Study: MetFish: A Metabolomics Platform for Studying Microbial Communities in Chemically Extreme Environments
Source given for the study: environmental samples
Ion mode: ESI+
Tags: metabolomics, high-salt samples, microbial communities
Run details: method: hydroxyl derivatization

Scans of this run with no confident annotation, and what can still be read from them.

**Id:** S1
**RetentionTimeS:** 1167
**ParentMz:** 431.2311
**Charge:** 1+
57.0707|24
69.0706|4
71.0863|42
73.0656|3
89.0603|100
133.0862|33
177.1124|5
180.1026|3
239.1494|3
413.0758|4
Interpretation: Tentatively CCCCCCCCOCCOCCOCCOCCOCCOS(=O)(=O)O or a related isomer (C18H38O9S, [M+H]+). Likely class: Organic sulfuric acids and derivatives. Estimated probability 0.53.
Structure candidates for C18H38O9S [M+H]+, most likely first: 49% CCCCCCCCOCCOCCOCCOCCOCCOS(=O)(=O)O; 51% something else
Peak formulas, by exact mass: 177.1124: C8H17O4+; 133.0862: C6H13O3+; 89.0603: C4H9O2+; 71.0863: C5H11+; 57.0707: C4H9+

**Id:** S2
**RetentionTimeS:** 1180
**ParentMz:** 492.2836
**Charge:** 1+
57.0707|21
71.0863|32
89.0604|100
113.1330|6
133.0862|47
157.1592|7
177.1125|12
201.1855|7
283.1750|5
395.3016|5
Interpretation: Tentatively CCCCCCCCOCCOCCOCCOCCOCCOCCOS(=O)(=O)O (C20H42O10S, [M+NH4]+). Estimated probability 0.52.
Structure candidates for C20H42O10S [M+NH4]+, most likely first: 52% CCCCCCCCOCCOCCOCCOCCOCCOCCOS(=O)(=O)O; 48% something else
Peak formulas, by exact mass: 395.3016: C20H43O7+; 201.1855: C12H25O2+; 177.1125: C8H17O4+; 157.1592: C10H21O+; 133.0862: C6H13O3+; 113.1330: C8H17+; 89.0604: C4H9O2+; 71.0863: C5H11+; 57.0707: C4H9+

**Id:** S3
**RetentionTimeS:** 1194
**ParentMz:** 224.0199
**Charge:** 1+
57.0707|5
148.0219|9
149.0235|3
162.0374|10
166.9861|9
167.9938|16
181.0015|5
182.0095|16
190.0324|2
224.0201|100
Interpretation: [M+H]+ of C10H9NOS2, probably 1-(1,3-benzothiazol-2-ylsulfanyl)propan-2-one, CC(=O)CSc1nc2ccccc2s1. Estimated probability 0.75.
Structure candidates for C10H9NOS2 [M+H]+, most likely first: 75% 1-(1,3-benzothiazol-2-ylsulfanyl)propan-2-one, CC(=O)CSc1nc2ccccc2s1; 25% something else
Peak formulas, by exact mass: 224.0201: precursor; 190.0324: C10H8NOS+; 182.0095: C8H8NS2+; 181.0015: C8H7NS2+•; 167.9938: C7H6NS2+; 166.9861: C7H5NS2+•; 162.0374: C9H8NS+; 148.0219: C8H6NS+

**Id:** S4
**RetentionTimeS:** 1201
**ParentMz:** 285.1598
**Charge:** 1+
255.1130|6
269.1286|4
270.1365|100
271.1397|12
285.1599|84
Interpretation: Likely formula C17H20N2O2 ([M+H]+, ion C17H21N2O2+).

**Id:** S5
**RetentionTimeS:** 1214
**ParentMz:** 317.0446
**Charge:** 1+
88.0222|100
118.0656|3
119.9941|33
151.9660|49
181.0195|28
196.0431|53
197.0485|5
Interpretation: Tentative formulas, best first: C11H13N2O7S+ 0.32.

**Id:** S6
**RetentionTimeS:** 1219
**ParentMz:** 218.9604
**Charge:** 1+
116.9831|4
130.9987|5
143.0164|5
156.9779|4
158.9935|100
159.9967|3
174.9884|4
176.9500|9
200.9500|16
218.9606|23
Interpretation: Ion formula probably C7H7O2S3+. Estimated probability 0.67.
Structure candidates for C7H6O2S3 [M+H]+, most likely first: 12% CC(=O)c1sc(=S)sc1C(C)=O (in silico); 88% something else
Peak formulas, by exact mass: 218.9606: precursor; 200.9500: C7H5OS3+; 176.9500: C5H5OS3+; 174.9884: C6H7O2S2+; 158.9935: C6H7OS2+; 143.0164: C6H7O2S+; 130.9987: C5H7S2+

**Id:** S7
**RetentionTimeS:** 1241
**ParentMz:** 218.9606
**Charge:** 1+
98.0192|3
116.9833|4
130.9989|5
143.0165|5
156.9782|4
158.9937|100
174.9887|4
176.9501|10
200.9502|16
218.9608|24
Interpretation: Ion formula probably C7H7O2S3+. Estimated probability 0.67.
Structure candidates for C7H6O2S3 [M+H]+, most likely first: 12% CC(=O)c1sc(=S)sc1C(C)=O (in silico); 88% something else
Peak formulas, by exact mass: 218.9608: precursor; 200.9502: C7H5OS3+; 176.9501: C5H5OS3+; 158.9937: C6H7OS2+; 143.0165: C6H7O2S+; 130.9989: C5H7S2+

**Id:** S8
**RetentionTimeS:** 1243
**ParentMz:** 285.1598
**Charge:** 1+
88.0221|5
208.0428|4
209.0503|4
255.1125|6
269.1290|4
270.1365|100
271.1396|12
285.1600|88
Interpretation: Likely formula C17H20N2O2 ([M+H]+, ion C17H21N2O2+). Estimated probability 0.74.
Peak formulas, by exact mass: 285.1600: precursor; 270.1365: C16H18N2O2+•

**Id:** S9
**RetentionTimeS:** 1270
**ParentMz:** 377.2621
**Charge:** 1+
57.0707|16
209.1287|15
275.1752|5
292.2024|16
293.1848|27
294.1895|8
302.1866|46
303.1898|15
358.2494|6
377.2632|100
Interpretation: Ion formula probably C21H34N3O3+. What was isolated is the M+1 isotope of that ion.

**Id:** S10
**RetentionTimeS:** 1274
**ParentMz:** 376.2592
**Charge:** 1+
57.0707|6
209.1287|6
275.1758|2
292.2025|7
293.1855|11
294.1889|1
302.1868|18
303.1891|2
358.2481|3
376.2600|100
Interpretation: [M+H]+ of C21H33N3O3, probably CC(C)(C)C(=O)Nc1cc(NC(=O)C(C)(C)C)cc(NC(=O)C(C)(C)C)c1. Estimated probability 0.76.
Structure candidates for C21H33N3O3 [M+H]+, most likely first: 76% CC(C)(C)C(=O)Nc1cc(NC(=O)C(C)(C)C)cc(NC(=O)C(C)(C)C)c1; 24% something else
Peak formulas, by exact mass: 376.2600: precursor; 302.1868: C17H24N3O2+; 292.2025: C16H26N3O2+; 275.1758: C16H23N2O2+; 209.1287: C11H17N2O2+; 57.0707: C4H9+

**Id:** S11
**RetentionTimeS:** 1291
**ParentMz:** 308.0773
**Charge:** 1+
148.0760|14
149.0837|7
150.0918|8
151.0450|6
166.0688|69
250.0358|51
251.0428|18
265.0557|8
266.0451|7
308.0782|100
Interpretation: Ion formula probably C15H18NO2S2+. Estimated probability 0.66.
Peak formulas, by exact mass: 308.0782: precursor; 250.0358: C12H12NOS2+; 166.0688: C9H12NS+; 150.0918: C9H12NO+; 148.0760: C9H10NO+

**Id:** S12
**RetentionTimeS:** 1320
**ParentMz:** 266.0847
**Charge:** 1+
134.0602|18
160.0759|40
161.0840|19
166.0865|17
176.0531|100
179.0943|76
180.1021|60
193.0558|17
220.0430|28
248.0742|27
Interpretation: Likely formula C13H15NO3S ([M+H]+, ion C13H16NO3S+). Estimated probability 0.84.
Peak formulas, by exact mass: 248.0742: C13H14NO2S+; 220.0430: C11H10NO2S+; 193.0558: C10H11NOS+•; 180.1021: C10H14NO2+; 179.0943: C10H13NO2+•; 176.0531: C10H10NS+; 166.0865: C9H12NO2+; 161.0840: C10H11NO+•; 160.0759: C10H10NO+; 134.0602: C8H8NO+

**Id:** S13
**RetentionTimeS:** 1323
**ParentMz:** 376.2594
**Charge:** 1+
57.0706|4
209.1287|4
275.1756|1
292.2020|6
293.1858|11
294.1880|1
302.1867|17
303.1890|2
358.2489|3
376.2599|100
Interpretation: [M+H]+ of C21H33N3O3, probably CC(C)(C)C(=O)Nc1cc(NC(=O)C(C)(C)C)cc(NC(=O)C(C)(C)C)c1. Estimated probability 0.76.
Structure candidates for C21H33N3O3 [M+H]+, most likely first: 76% CC(C)(C)C(=O)Nc1cc(NC(=O)C(C)(C)C)cc(NC(=O)C(C)(C)C)c1; 24% something else
Peak formulas, by exact mass: 376.2599: precursor; 302.1867: C17H24N3O2+; 209.1287: C11H17N2O2+; 57.0706: C4H9+

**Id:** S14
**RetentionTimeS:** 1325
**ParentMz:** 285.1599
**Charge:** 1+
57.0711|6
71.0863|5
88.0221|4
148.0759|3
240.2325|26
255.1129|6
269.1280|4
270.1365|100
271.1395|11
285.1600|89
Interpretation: Ion formula probably C17H21N2O2+.

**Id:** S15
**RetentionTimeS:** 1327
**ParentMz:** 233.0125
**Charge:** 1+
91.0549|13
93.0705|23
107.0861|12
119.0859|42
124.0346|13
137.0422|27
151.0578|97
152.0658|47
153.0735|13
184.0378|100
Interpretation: Small ions: 93.0705 C7H9+, 91.0549 C7H7+.
